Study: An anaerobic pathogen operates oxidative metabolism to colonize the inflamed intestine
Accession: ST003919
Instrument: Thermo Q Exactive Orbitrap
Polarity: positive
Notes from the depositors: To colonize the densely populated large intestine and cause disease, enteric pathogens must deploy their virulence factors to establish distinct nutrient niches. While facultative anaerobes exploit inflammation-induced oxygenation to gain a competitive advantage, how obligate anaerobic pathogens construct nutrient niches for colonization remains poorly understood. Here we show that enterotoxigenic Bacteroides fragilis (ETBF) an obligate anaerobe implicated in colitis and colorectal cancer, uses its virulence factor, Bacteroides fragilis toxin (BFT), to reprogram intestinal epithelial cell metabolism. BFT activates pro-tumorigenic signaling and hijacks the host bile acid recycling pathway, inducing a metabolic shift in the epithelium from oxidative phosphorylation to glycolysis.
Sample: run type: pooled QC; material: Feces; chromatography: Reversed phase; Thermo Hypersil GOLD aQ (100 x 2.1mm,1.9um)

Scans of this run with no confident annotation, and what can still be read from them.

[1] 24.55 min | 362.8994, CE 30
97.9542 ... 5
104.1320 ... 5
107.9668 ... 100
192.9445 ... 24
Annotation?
Reads as inorganic or metal-containing ion. Confidence 0.65.

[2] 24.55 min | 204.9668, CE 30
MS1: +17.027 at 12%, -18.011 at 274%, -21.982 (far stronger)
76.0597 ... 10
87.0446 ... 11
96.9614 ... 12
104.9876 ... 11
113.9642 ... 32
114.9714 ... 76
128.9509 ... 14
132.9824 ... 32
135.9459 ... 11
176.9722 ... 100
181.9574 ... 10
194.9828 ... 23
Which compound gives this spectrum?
Reads as inorganic or metal-containing ion. Confidence 0.80.

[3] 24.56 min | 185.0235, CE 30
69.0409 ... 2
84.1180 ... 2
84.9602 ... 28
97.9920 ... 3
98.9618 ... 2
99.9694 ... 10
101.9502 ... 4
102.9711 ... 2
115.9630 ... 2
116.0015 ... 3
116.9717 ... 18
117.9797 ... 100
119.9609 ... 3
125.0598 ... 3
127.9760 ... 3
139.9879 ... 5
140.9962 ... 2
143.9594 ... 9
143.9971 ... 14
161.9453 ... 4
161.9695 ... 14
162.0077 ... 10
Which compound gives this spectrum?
Reads as inorganic or metal-containing ion. Confidence 0.80. The spectrum may be mixed.

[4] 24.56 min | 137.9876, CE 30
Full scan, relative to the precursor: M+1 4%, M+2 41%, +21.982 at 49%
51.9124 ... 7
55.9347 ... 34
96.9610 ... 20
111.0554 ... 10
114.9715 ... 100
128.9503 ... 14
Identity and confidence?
Reads as inorganic or metal-containing ion. Confidence 0.80.

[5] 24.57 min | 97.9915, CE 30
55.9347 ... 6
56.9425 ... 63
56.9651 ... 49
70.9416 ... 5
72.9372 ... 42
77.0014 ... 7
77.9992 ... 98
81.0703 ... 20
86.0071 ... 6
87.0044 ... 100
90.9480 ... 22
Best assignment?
Probably not a sample metabolite as such: magnesium adduct ion, MgC2H4NS+. Confidence 0.91. The spectrum may be mixed.

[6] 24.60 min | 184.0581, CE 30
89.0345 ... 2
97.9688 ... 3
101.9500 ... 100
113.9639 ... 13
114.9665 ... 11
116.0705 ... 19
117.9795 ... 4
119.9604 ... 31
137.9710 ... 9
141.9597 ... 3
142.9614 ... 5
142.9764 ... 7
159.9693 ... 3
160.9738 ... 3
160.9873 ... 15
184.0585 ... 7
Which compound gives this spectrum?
Reads as inorganic or metal-containing ion. Confidence 0.80. The spectrum may be mixed.

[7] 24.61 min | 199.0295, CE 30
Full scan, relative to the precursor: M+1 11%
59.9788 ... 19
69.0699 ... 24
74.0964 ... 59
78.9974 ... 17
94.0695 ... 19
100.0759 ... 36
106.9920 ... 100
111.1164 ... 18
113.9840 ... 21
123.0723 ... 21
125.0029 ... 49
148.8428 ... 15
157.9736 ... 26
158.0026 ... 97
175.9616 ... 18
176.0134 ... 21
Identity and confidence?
Not annotated.

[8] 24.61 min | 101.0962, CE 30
55.0545 ... 100 = C4H7+
56.9651 ... 25
59.0493 ... 40 = C3H7O+
59.9305 ... 19
79.9969 ... 15
83.0242 ... 19
83.0861 ... 71 = C6H11+
89.0021 ... 45
90.0011 ... 11
What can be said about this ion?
Ion C6H13O+, likely [M+H]+ of C6H12O; structure open. Confidence 0.88. The spectrum may be mixed.
Chance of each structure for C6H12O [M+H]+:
- Methyl isobutyl ketone, CC(=O)CC(C)C, p=34%
- 3-Hexen-1-ol, CCC=CCCO, p=3%
- Ethyl isopropyl ketone, CCC(=O)C(C)C, p=3%
- none of these, p=60%

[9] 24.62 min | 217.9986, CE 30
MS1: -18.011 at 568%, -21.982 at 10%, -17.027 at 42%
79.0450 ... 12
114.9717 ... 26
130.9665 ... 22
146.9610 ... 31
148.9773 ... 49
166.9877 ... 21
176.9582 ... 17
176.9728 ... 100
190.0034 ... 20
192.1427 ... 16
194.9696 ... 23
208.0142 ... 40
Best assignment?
Reads as inorganic or metal-containing ion. Confidence 0.80.

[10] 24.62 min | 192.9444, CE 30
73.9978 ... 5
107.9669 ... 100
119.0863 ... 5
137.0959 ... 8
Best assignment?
Reads as inorganic or metal-containing ion. This scan alone may not settle the call. Confidence 0.78.

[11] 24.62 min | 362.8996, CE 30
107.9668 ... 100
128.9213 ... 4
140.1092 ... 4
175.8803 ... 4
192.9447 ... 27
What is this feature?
Reads as inorganic or metal-containing ion. Confidence 0.65.

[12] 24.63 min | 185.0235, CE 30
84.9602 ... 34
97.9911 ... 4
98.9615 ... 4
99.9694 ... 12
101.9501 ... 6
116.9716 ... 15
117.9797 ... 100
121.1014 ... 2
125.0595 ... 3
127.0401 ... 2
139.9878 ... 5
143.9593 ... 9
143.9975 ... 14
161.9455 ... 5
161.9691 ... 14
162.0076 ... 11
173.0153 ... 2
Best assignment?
Reads as inorganic or metal-containing ion. Confidence 0.80. The spectrum may be mixed.

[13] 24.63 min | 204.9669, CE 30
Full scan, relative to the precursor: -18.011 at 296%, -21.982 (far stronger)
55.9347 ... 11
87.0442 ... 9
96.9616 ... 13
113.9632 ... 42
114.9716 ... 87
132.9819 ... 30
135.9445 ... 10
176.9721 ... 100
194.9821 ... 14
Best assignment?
Reads as inorganic or metal-containing ion. Confidence 0.80.

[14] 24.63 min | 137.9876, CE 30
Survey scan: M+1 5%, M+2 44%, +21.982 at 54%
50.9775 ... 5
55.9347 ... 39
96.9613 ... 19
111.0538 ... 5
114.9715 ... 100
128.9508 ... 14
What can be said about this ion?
Reads as inorganic or metal-containing ion. Confidence 0.80.

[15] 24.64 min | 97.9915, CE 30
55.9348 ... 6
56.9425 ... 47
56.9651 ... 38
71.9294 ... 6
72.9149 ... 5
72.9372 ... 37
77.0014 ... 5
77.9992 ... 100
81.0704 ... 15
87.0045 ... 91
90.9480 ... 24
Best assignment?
Probably not a sample metabolite as such: magnesium adduct ion, MgC2H4NS+. Confidence 0.91. The spectrum may be mixed.

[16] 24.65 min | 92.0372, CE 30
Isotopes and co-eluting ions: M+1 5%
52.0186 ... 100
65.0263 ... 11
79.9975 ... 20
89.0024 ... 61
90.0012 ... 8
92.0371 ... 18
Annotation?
Losses from the precursor: HCN to 65.0263. Low-mass fragments fit 52.0186 C3H2N+.

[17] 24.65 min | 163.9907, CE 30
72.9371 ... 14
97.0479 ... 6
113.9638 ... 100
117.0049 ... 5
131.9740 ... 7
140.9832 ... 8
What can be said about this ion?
Reads as inorganic or metal-containing ion. Confidence 0.80.

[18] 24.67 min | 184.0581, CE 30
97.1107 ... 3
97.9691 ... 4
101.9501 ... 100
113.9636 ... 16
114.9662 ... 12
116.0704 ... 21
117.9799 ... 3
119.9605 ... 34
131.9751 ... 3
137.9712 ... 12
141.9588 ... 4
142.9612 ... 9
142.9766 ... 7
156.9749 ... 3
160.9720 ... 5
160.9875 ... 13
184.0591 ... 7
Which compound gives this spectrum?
Reads as inorganic or metal-containing ion. Confidence 0.80. The spectrum may be mixed.

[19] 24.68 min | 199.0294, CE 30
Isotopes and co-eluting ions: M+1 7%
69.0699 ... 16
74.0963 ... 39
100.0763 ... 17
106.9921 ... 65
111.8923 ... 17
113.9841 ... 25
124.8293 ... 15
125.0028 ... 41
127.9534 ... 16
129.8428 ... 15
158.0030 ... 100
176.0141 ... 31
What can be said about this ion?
Not annotated.

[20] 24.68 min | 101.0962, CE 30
55.0545 ... 100 = C4H7+
56.9651 ... 29
57.0704 ... 17 = C4H9+
59.0494 ... 73 = C3H7O+
59.9305 ... 24
67.9770 ... 16
70.0125 ... 20
83.0247 ... 20
83.0861 ... 85 = C6H11+
89.0022 ... 31
90.0014 ... 15
97.0080 ... 20
98.1141 ... 22
101.0962 ... 23 = C6H13O+ precursor
What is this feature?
Ion C6H13O+, likely [M+H]+ of C6H12O; structure open. Confidence 0.88. The spectrum may be mixed.
Chance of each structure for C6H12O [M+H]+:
- Methyl isobutyl ketone, CC(=O)CC(C)C, p=34%
- 3-Hexen-1-ol, CCC=CCCO, p=3%
- Ethyl isopropyl ketone, CCC(=O)C(C)C, p=3%
- none of these, p=60%

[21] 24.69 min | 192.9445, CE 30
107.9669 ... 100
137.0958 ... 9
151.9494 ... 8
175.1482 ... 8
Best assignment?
Reads as inorganic or metal-containing ion. This scan alone may not settle the call. Confidence 0.78.

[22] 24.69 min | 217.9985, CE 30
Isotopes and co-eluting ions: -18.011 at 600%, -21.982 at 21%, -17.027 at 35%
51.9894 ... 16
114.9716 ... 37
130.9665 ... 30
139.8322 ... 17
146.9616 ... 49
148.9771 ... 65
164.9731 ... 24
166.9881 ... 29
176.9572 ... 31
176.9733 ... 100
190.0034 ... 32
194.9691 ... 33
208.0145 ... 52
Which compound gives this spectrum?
Reads as inorganic or metal-containing ion. Confidence 0.80.
